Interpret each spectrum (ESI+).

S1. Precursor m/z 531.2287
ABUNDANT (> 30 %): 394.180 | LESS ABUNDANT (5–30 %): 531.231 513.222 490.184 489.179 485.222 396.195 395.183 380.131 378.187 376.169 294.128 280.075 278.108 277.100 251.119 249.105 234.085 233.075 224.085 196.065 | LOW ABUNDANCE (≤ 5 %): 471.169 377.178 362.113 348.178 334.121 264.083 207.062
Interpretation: Losses from the precursor: C3H6 to 489.179, CH2O2 to 485.222. Observed at 4.4 min.

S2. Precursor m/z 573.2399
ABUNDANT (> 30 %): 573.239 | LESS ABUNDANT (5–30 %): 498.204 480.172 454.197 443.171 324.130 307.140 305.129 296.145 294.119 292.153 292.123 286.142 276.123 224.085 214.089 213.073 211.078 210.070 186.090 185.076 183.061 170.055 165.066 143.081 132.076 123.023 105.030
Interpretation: Fragments with one fitting formula: 170.055 C6H8N3O3+, 143.081 C6H11N2O2+. Observed at 4.7 min.

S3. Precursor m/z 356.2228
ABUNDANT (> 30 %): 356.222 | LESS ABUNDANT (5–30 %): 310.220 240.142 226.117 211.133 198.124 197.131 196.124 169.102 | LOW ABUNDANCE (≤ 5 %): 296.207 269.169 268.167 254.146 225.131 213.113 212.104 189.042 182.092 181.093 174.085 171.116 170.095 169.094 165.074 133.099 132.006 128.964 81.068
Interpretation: Best ion formula, uncertain: C22H30NO3+. Observed at 5.3 min.

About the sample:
Source: Homo sapiens
MS platform: maXis
Material: feces
Extract: methanol-water (1:1)
Clinical group: healthy
Method: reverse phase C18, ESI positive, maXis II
Dataset: twin study
MassIVE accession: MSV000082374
